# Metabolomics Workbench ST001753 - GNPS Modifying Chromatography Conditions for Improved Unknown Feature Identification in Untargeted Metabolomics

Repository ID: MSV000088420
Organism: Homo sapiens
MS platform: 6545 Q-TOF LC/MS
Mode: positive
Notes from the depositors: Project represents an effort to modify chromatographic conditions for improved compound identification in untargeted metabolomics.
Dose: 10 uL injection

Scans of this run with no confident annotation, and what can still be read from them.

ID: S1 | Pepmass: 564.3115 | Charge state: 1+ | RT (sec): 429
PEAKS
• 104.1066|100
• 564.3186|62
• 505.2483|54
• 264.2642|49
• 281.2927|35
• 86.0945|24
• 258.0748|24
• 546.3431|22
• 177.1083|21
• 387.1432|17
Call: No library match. No formula scored well. By mass alone: 104.1066 C5H14NO+.

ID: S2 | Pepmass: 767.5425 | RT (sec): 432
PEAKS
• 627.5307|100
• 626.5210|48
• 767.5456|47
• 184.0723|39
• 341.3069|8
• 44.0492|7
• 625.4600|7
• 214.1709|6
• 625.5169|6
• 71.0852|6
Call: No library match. No formula scored well. Precursor loses C2H8NO4P to 626.5210. By mass alone: 71.0852 C5H11+, 44.0492 C2H6N+.

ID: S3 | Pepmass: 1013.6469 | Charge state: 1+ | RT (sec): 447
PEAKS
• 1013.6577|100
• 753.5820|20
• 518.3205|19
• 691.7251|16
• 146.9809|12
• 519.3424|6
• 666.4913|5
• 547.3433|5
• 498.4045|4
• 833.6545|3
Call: Tentatively the lipid LPC 16:0 (C24H50NO7P, [2M+Na]+). Another ion of the same compound would help confirm this.

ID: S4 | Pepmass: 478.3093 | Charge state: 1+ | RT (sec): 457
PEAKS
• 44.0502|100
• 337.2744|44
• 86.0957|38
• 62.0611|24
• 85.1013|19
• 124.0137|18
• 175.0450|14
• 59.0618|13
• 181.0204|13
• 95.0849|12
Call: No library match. No formula scored well. By mass alone: 95.0849 C7H11+, 86.0957 C5H12N+, 85.1013 C6H13+, 62.0611 C2H8NO+, 44.0502 C2H6N+.

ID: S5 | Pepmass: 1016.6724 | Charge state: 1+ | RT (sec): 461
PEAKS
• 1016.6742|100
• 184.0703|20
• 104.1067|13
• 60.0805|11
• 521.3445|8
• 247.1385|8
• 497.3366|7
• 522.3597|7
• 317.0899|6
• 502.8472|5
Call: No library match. No formula scored well. By mass alone: 104.1067 C5H14NO+, 60.0805 C3H10N+.

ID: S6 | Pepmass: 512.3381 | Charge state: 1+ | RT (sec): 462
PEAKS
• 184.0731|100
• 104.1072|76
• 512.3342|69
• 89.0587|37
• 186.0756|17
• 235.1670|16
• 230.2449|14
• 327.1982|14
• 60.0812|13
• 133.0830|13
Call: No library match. No formula scored well. By mass alone: 104.1072 C5H14NO+, 89.0587 C4H9O2+, 60.0812 C3H10N+.

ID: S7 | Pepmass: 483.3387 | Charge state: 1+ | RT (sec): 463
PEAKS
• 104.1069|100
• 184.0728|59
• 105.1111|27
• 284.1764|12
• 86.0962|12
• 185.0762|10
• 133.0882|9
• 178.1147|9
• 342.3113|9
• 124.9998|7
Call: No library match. No formula scored well. By mass alone: 104.1069 C5H14NO+, 86.0962 C5H12N+.

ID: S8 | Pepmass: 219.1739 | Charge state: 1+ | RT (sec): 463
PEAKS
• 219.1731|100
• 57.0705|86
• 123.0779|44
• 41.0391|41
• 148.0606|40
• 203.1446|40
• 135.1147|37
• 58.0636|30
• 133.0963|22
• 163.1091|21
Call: Best ion formula, uncertain: C15H23O+.

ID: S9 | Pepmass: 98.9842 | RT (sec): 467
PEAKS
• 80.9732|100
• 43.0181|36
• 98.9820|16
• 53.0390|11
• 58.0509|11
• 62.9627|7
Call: Best ion formula, uncertain: C2H4KO2+.
Structure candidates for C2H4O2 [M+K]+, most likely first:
- acetate, CC(=O)O 27%
- not listed 73%
Peaks:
- 43.0181 = C2H3O+
- 62.9627 = C2K+
- 80.9732 = C2H2KO+

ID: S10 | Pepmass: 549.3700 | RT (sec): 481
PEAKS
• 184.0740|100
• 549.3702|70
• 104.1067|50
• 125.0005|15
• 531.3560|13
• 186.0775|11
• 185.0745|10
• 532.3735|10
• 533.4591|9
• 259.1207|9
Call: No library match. No formula scored well. Precursor loses H2O to 531.3560. By mass alone: 104.1067 C5H14NO+.

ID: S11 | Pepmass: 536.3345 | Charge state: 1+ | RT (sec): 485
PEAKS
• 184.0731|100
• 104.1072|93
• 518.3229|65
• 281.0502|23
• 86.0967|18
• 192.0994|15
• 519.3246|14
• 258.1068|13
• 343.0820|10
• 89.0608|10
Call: C26H51NO8P+; most likely C26H50NO8P as [M+H]+. No structure assigned.
Peaks:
- 86.0967 = C5H12N+
- 89.0608 = C4H9O2+
- 104.1072 = C5H14NO+
- 518.3229 = C26H49NO7P+

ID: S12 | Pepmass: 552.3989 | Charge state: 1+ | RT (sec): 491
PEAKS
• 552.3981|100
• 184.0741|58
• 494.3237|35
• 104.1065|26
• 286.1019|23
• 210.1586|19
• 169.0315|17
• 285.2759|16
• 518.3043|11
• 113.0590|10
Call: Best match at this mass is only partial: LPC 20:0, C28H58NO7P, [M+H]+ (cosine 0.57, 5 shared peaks). No formula scored well. By mass alone: 104.1065 C5H14NO+.

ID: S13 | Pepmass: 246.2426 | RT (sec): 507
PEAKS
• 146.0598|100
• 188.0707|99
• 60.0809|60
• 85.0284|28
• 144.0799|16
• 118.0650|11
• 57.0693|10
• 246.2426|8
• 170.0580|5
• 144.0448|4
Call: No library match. No formula scored well. By mass alone: 60.0809 C3H10N+, 57.0693 C4H9+.

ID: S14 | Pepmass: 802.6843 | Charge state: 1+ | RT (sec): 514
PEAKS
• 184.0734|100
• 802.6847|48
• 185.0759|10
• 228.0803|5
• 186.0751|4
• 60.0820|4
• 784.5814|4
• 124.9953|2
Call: Probably SM 41:1;O2, C46H93N2O6P, as [M+H]+. What was isolated is the M+1 isotope of that ion.

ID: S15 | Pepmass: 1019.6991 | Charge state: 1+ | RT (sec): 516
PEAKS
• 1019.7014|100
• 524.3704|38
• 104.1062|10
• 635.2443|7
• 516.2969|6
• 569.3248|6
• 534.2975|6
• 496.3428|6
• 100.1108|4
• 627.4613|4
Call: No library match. No formula scored well. By mass alone: 104.1062 C5H14NO+, 100.1108 C6H14N+.
